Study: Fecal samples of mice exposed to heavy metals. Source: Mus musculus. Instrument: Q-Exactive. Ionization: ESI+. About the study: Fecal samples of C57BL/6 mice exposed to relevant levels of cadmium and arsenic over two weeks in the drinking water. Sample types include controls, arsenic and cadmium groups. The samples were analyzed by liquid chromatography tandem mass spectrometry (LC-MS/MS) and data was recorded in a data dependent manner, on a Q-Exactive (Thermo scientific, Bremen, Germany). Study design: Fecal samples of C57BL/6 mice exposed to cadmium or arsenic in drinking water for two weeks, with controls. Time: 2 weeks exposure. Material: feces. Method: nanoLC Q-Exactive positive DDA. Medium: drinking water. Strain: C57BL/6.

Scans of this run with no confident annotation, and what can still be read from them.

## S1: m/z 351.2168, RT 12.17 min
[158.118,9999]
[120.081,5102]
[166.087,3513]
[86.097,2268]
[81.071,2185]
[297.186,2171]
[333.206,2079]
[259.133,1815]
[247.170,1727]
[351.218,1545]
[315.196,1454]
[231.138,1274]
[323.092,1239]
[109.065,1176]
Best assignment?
Precursor loses H2O to 333.206, 2 H2O to 315.196, 3 H2O to 297.186. By mass alone: 120.081 C8H10N+, 109.065 C7H9O+, 86.097 C5H12N+, 81.071 C6H9+. No confident formula. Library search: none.

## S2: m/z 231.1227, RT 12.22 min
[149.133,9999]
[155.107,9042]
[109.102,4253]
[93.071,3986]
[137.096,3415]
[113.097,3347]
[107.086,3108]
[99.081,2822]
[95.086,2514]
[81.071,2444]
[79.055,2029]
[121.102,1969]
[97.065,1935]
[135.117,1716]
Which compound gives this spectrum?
Ion formula probably C11H19O5+. (p = 0.77).
Peak assignments: 155.107 C9H15O2+; 137.096 C9H13O+; 135.117 C10H15+; 121.102 C9H13+; 113.097 C7H13O+; 109.102 C8H13+; 107.086 C8H11+; 99.081 C6H11O+; 97.065 C6H9O+; 95.086 C7H11+; 93.071 C7H9+; 81.071 C6H9+; 79.055 C6H7+

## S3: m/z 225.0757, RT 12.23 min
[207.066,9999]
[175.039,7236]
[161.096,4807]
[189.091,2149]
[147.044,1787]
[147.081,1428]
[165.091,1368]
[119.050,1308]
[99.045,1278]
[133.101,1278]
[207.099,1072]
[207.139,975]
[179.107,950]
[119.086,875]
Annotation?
[M+H]+ of C11H12O5; best candidate, uncertain: Sinapic acid, COc1cc(C=CC(=O)O)cc(OC)c1O. (p = 0.65).
Peak assignments: 207.066 C11H11O4+; 175.039 C10H7O3+; 147.081 C10H11O+; 147.044 C9H7O2+; 119.086 C9H11+; 119.050 C8H7O+; 99.045 C5H7O2+
Chance of each structure for C11H12O5 [M+H]+: Sinapic acid, COc1cc(C=CC(=O)O)cc(OC)c1O: 65%; 3-(3-hydroxy-2,4-dimethoxyphenyl)prop-2-enoic acid, COc1ccc(C=CC(=O)O)c(OC)c1O: 4%; 3-(3-hydroxy-4,5-dimethoxyphenyl)prop-2-enoic acid, COc1cc(C=CC(=O)O)cc(O)c1OC: 4%; other: 27%
